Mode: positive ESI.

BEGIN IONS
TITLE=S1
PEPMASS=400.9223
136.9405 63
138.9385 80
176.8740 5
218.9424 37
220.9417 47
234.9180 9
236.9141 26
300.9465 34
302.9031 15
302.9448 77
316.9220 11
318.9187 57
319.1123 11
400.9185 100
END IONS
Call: Reads as inorganic or metal-containing ion. Confidence 0.80. tR 0.4 min.

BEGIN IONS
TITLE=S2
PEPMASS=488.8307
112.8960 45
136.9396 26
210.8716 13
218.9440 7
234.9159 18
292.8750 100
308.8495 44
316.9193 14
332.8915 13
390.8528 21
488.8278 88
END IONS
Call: Reads as inorganic or metal-containing ion. Confidence 0.80. tR 0.4 min.

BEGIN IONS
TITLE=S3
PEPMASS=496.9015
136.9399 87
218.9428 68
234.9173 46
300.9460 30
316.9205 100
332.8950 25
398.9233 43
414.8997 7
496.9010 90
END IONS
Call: Reads as inorganic or metal-containing ion. Confidence 0.80. tR 0.4 min.

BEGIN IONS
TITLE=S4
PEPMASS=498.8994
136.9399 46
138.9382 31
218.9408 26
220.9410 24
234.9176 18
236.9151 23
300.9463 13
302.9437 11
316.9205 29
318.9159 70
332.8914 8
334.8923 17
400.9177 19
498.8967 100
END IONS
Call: Reads as inorganic or metal-containing ion. Confidence 0.80. tR 0.4 min.

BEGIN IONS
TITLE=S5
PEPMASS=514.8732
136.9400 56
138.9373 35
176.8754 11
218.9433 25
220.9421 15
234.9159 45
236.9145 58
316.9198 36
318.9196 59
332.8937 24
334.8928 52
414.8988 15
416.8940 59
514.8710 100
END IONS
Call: Reads as inorganic or metal-containing ion. Confidence 0.80. tR 0.4 min.

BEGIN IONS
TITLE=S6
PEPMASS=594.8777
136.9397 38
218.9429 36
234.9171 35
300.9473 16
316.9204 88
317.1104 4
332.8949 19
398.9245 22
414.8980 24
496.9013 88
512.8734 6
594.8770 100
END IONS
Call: Reads as inorganic or metal-containing ion. Confidence 0.80. tR 0.4 min.

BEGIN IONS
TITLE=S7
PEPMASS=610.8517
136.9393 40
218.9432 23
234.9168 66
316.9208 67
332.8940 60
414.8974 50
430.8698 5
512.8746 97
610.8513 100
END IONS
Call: Reads as inorganic or metal-containing ion. Confidence 0.80. tR 0.4 min.

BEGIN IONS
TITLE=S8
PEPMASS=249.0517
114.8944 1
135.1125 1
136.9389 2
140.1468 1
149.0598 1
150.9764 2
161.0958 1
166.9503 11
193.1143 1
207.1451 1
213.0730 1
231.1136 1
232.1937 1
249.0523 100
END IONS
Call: Reads as inorganic or metal-containing ion. Confidence 0.80. tR 0.5 min.

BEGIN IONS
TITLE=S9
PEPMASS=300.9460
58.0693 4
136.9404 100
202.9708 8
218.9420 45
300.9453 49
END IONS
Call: Reads as inorganic or metal-containing ion. Confidence 0.80. tR 0.5 min.

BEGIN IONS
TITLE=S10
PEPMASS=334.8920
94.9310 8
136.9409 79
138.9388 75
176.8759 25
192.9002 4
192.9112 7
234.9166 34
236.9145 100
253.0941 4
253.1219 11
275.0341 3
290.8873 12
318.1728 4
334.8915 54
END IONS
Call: Reads as inorganic or metal-containing ion. Confidence 0.80. tR 0.5 min.

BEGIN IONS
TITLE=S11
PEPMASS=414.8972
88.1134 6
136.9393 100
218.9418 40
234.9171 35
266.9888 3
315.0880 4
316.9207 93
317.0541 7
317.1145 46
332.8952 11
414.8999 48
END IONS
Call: Reads as inorganic or metal-containing ion. Confidence 0.80. tR 0.5 min.

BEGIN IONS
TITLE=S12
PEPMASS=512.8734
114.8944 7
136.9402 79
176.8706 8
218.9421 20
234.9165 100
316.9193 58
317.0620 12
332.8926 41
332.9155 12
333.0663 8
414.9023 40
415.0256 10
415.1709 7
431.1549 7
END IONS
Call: Reads as inorganic or metal-containing ion. Confidence 0.80. tR 0.5 min.

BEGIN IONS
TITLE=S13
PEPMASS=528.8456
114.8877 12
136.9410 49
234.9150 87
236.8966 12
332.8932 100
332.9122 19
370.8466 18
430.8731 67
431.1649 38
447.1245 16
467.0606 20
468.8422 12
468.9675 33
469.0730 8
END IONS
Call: Reads as inorganic or metal-containing ion. Confidence 0.80. tR 0.5 min.

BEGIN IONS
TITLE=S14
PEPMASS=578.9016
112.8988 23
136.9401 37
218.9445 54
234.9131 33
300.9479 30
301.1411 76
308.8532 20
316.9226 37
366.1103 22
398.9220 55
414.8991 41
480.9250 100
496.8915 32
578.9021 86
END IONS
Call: Reads as inorganic or metal-containing ion. This scan alone may not settle the call. Confidence 0.76. tR 0.5 min.

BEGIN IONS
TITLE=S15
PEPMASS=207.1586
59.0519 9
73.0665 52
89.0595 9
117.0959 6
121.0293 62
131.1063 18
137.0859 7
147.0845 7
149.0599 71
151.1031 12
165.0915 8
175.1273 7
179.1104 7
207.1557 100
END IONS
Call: By mass alone: 89.0595 C4H9O2+. tR 0.5 min.

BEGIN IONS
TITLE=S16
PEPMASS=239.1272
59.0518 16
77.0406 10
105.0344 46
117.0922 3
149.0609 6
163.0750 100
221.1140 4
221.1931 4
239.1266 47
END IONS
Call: Tentative formulas, best first: C13H19O4+ 0.91. The first would be C13H18O4 as [M+H]+. Assuming C13H19O4+: fragments: 163.0750 C10H11O2+, 149.0609 C9H9O2+, 105.0344 C7H5O+. tR 0.5 min.

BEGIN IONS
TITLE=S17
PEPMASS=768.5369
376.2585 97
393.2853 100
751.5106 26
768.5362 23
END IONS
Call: [2M+NH4]+ of C21H33N3O3; best candidate, uncertain: CC(C)(C)C(=O)Nc1cc(NC(=O)C(C)(C)C)cc(NC(=O)C(C)(C)C)c1. Likely class: Benzene and substituted derivatives. Another ion of the same compound would help confirm this. Confidence 0.64. tR 0.6 min.
Peak formulas, by exact mass: m/z 768.5362 precursor; m/z 751.5106 C42H67N6O6+ (NH3 lost)

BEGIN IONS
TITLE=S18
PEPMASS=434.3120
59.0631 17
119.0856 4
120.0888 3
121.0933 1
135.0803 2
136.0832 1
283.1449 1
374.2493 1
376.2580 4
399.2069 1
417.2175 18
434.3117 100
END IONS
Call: The ion is C23H40N5O3+. Another ion of the same compound would help confirm this. tR 0.6 min.

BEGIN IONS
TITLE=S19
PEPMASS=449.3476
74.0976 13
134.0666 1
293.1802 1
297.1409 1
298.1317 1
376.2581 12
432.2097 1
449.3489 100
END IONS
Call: By mass alone: 74.0976 C4H12N+. Tentative formulas, best first: C25H45N4O3+ 0.09. tR 0.6 min.

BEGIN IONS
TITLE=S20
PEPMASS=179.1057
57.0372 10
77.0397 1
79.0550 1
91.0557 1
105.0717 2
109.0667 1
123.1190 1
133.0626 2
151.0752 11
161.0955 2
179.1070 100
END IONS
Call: Precursor loses H2O to 161.0955, C2H4 to 151.0752. By mass alone: 79.0550 C6H7+. tR 0.7 min.

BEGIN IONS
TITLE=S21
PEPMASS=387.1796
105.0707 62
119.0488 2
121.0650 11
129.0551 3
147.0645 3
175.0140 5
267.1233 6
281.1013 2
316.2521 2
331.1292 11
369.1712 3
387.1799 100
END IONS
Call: [M+H]+ of C22H26O6; best candidate, uncertain: Cc1ccc(C2OC3COC(c4ccc(C)cc4)OC3C(C(O)CO)O2)cc1. Confidence 0.50. tR 0.7 min.
Possible structures for C22H26O6 [M+H]+ (probability): Cc1ccc(C2OC3COC(c4ccc(C)cc4)OC3C(C(O)CO)O2)cc1: 0.50; Cc1ccc(C2OCC(C(O)C(O)C3COC(c4ccc(C)cc4)O3)O2)cc1: 0.05; something else: 0.45
Peak formulas, by exact mass: m/z 387.1799 precursor; m/z 369.1712 C22H25O5+ (H2O lost); m/z 267.1233 C14H19O5+ (C8H8O lost); m/z 147.0645 C6H11O4+; m/z 129.0551 C6H9O3+; m/z 121.0650 C8H9O+; m/z 105.0707 C8H9+

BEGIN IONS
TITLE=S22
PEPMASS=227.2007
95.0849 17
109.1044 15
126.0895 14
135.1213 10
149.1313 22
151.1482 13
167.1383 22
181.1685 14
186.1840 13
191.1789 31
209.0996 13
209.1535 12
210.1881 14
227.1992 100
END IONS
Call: The ion is C14H27O2+. tR 0.7 min.

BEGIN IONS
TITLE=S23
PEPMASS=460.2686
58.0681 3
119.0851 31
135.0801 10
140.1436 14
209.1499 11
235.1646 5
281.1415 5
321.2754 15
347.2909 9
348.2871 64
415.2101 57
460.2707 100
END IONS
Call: Precursor loses C2H7N to 415.2101. By mass alone: 140.1436 C9H18N+. tR 0.7 min.

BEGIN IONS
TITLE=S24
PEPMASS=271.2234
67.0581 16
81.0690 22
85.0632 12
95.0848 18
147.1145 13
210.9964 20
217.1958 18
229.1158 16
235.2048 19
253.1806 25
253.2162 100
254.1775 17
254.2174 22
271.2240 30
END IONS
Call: Unknown. tR 0.8 min.

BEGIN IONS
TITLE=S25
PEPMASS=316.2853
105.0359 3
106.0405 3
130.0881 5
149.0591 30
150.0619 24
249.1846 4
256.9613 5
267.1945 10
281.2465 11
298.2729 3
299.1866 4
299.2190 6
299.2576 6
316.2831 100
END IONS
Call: Best ion formula, uncertain: C18H38NO3+. tR 0.8 min.

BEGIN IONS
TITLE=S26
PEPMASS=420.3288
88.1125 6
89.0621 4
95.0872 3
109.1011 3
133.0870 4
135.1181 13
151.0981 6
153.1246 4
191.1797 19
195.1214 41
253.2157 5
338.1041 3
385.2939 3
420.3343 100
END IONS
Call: C22H46NO6+; most likely C22H42O6 as [M+NH4]+. No structure assigned. Confidence 0.82. tR 0.8 min.
Peak formulas, by exact mass: m/z 420.3343 precursor; m/z 385.2939 C22H41O5+ (H2O + NH3 lost); m/z 195.1214 C8H19O5+; m/z 191.1797 C14H23+; m/z 135.1181 C10H15+; m/z 109.1011 C8H13+

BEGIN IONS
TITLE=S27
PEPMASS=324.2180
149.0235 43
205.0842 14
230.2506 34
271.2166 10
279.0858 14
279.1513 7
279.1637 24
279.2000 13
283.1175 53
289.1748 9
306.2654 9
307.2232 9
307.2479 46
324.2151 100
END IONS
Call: The ion is C18H30NO4+. This scan alone may not settle the call. tR 0.8 min.

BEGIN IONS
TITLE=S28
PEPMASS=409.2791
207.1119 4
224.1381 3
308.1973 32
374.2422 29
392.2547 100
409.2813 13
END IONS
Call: Best ion formula, uncertain: C21H37N4O4+. Confidence 0.89. tR 0.8 min.
Possible structures for C21H33N3O4 [M+NH4]+ (probability): CC(C)(C)C(=O)Nc1cc(NC(=O)C(C)(C)C)c(O)c(NC(=O)C(C)(C)C)c1 (in silico): 0.17; something else: 0.83
Peak formulas, by exact mass: m/z 409.2813 precursor; m/z 392.2547 C21H34N3O4+ (NH3 lost); m/z 374.2422 C21H32N3O3+ (H2O + NH3 lost); m/z 308.1973 C16H26N3O3+ (C5H11NO lost); m/z 207.1119 C11H15N2O2+

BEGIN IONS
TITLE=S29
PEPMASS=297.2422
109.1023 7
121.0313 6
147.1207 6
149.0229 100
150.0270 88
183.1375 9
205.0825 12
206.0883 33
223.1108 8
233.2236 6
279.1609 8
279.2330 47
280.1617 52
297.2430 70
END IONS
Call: The ion is C18H33O3+. Another ion of the same compound would help confirm this. tR 0.8 min.

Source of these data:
Organism: Mus musculus
Study design: Male C57BL6 mice were fed control or high-fat diet, some given streptozotocin, and some switched back from high-fat to control chow (diet reversal). Plasma, sciatic nerve and dorsal root ganglia were collected at 16 or 24 weeks of age to study effects on neuropathy by lipidomics.
Time: 24 weeks of age
Treatment: control diet
Material: dorsal root ganglia
Strain: C57BL/6
Project: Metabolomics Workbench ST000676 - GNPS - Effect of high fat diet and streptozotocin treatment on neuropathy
